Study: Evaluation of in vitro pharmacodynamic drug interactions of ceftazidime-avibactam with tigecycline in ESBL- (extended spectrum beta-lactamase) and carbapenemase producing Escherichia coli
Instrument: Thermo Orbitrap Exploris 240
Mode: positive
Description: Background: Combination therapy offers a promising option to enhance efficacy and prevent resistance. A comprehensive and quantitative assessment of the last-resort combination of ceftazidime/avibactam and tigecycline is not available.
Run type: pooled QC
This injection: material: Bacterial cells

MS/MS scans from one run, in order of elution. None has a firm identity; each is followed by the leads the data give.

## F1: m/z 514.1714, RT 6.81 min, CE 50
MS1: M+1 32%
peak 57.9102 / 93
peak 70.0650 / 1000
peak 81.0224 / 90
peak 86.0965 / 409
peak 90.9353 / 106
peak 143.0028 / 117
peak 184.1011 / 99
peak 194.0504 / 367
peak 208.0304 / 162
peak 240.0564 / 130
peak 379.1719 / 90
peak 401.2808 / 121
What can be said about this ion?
Fragments with one fitting formula: 86.0965 C5H12N+, 70.0650 C4H8N+. Often a marker: 86.0965 (leucine or isoleucine immonium), 70.0650 (proline immonium); isomers are possible.

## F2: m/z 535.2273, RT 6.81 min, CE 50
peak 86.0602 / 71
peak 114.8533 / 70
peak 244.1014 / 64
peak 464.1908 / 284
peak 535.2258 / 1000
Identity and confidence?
[M+K]+ of C22H36N6O7; a weak lead is CC(NC(=O)C1CCCN1C(=O)CNC(=O)C(NC(=O)C1CCCN1C(=O)CN)C(C)C)C(=O)O or something close to it. Class: Polypeptides. Another ion of the same compound would help confirm this. (p = 0.63).
Peaks:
- m/z 535.2258 C22H36KN6O7+ (precursor)
- m/z 464.1908 C19H31KN5O6+ (C3H5NO lost)
- m/z 86.0602 C4H8NO+

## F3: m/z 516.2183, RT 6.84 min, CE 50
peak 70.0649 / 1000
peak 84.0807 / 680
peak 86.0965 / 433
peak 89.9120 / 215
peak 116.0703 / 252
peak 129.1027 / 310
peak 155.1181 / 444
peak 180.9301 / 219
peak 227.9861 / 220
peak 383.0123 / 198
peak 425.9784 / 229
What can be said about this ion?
Fragments with one fitting formula: 155.1181 C8H15N2O+, 116.0703 C5H10NO2+, 86.0965 C5H12N+, 84.0807 C5H10N+, 70.0649 C4H8N+. Often a marker: 86.0965 (leucine or isoleucine immonium), 84.0807 (lysine or pipecolate immonium), 70.0649 (proline immonium); isomers are possible.

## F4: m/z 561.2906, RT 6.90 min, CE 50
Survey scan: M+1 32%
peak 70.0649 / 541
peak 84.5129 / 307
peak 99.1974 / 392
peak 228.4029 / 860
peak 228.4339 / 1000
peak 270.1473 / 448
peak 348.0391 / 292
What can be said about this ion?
Best ion formula, uncertain: C28H41N4O8+. Another ion of the same compound would help confirm this. Some main peaks are unassigned, so the spectrum may be mixed.

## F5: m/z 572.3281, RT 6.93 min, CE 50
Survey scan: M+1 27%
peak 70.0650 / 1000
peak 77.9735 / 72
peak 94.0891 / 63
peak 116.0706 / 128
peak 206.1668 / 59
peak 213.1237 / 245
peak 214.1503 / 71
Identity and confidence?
Fragments with one fitting formula: 116.0706 C5H10NO2+, 70.0650 C4H8N+. Often a marker: 70.0650 (proline immonium); isomers are possible.

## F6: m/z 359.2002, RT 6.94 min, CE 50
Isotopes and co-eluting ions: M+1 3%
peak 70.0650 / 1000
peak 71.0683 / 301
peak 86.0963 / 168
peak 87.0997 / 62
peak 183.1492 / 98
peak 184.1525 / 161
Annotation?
Likely formula C16H27N3O6 ([M+H]+, ion C16H28N3O6+). The selected precursor is its M+1 isotope peak. (p = 0.93)

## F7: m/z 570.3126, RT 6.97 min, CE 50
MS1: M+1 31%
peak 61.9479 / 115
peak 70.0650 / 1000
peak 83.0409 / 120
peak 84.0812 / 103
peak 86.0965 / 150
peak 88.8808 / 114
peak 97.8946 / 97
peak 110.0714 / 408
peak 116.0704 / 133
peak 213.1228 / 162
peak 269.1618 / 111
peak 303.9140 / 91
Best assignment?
Fragments with one fitting formula: 116.0704 C5H10NO2+, 110.0714 C5H8N3+, 86.0965 C5H12N+, 70.0650 C4H8N+. Often a marker: 110.0714 (histidine immonium), 86.0965 (leucine or isoleucine immonium), 70.0650 (proline immonium); isomers are possible. Formula candidates: C26H44N5O9+ 0.19.

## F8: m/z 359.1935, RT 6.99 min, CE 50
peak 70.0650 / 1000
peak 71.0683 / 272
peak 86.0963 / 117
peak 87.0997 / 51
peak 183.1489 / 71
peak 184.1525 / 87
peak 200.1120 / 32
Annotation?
Fragments with one fitting formula: 86.0963 C5H12N+, 70.0650 C4H8N+. Often a marker: 70.0650 (proline immonium); isomers are possible. The spectrum may be mixed.

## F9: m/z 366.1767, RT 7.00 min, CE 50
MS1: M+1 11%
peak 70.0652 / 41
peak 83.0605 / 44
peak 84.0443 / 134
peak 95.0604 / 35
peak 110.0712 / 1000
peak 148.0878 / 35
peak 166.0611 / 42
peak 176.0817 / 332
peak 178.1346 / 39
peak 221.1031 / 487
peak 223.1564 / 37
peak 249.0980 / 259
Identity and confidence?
[M+H-H2O]+ of C16H25N5O6; a weak lead is CC(C)C(NC(=O)C(Cc1cnc[nH]1)NC(=O)C(N)CCC(=O)O)C(=O)O or something close to it. Class: Polypeptides. (p = 0.50).
Possible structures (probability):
- CC(C)C(NC(=O)C(Cc1cnc[nH]1)NC(=O)C1CCC(=O)N1)C(=O)O as [M+H]+ (in silico): 13%
- CC(C)C(NC(=O)C(Cc1cnc[nH]1)NC(=O)C(N)CCC(=O)O)C(=O)O as [M+H-H2O]+: 12%
- not listed: 75%
Peaks:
- m/z 249.0980 C11H13N4O3+ (C5H11NO2 lost)
- m/z 221.1031 C10H13N4O2+ (C6H11NO3 lost)
- m/z 176.0817 C9H10N3O+ (C7H14N2O4 lost)
- m/z 166.0611 C7H8N3O2+
- m/z 110.0712 C5H8N3+
- m/z 84.0443 C4H6NO+
- m/z 83.0605 C4H7N2+
- m/z 70.0652 C4H8N+

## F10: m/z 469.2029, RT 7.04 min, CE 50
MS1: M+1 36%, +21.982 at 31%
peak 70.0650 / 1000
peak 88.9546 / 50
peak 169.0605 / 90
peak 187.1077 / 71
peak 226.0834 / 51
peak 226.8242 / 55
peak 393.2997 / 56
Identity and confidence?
Fragments with one fitting formula: 169.0605 C7H9N2O3+, 70.0650 C4H8N+. Often a marker: 70.0650 (proline immonium); isomers are possible. Formula candidates: C18H33N2O12+ 0.12.

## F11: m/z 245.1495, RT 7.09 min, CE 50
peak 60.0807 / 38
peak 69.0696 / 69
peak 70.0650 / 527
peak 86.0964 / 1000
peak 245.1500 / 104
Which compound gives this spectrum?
Likely formula C11H20N2O4 ([M+H]+, ion C11H21N2O4+). Class: Carboxylic acids and derivatives. (p = 0.89) The spectrum may be mixed.
Peaks:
- m/z 245.1500 C11H21N2O4+ (precursor)
- m/z 86.0964 C5H12N+ (C6H9NO4 lost)
- m/z 70.0650 C4H8N+ (C7H13NO4 lost)
- m/z 69.0696 C5H9+ (C6H12N2O4 lost)

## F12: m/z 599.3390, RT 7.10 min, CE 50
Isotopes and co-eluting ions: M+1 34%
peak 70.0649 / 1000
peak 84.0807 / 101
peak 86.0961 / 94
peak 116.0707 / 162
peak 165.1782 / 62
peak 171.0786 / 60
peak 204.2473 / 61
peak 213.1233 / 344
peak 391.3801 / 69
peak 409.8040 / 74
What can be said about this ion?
Fragments with one fitting formula: 116.0707 C5H10NO2+, 86.0961 C5H12N+, 84.0807 C5H10N+, 70.0649 C4H8N+. Often a marker: 70.0649 (proline immonium); isomers are possible.

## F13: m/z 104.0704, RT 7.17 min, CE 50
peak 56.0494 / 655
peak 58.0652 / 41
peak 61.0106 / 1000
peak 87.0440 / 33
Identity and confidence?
Likely formula C4H9NO2 ([M+H]+, ion C4H10NO2+). Some main peaks are unassigned, so the spectrum may be mixed. The spectrum may be mixed.

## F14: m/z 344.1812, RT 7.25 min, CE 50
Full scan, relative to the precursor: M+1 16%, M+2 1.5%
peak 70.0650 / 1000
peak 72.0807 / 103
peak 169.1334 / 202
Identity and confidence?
Likely Pro-Val-Glu, CC(C)C(NC(=O)C1CCCN1)C(=O)NC(CCC(=O)O)C(=O)O or a close isomer (C15H25N3O6, [M+H]+). (p = 0.73).
Possible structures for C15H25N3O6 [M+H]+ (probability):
- Pro-Val-Glu, CC(C)C(NC(=O)C1CCCN1)C(=O)NC(CCC(=O)O)C(=O)O: 73%
- not listed: 27%
Peaks:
- m/z 169.1334 C9H17N2O+ (C6H9NO5 lost)
- m/z 72.0807 C4H10N+
- m/z 70.0650 C4H8N+

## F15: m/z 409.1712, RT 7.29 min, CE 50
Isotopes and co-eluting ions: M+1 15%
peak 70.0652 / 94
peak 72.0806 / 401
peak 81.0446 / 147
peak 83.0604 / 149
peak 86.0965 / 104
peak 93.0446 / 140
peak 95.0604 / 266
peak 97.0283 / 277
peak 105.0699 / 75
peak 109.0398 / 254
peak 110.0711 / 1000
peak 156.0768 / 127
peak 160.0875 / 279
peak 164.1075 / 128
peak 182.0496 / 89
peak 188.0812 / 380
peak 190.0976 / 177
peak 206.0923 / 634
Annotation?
Neutral losses: C8H13NO5 to 206.0923. Fragments with one fitting formula: 156.0768 C6H10N3O2+, 110.0711 C5H8N3+, 109.0398 C5H5N2O+, 105.0699 C8H9+, 97.0283 C5H5O2+, 95.0604 C5H7N2+, 93.0446 C5H5N2+, 86.0965 C5H12N+, 83.0604 C4H7N2+, 81.0446 C4H5N2+, 72.0806 C4H10N+, 70.0652 C4H8N+. Often a marker: 110.0711 (histidine immonium); isomers are possible. Formula candidates: C18H25N4O7+ 0.33.
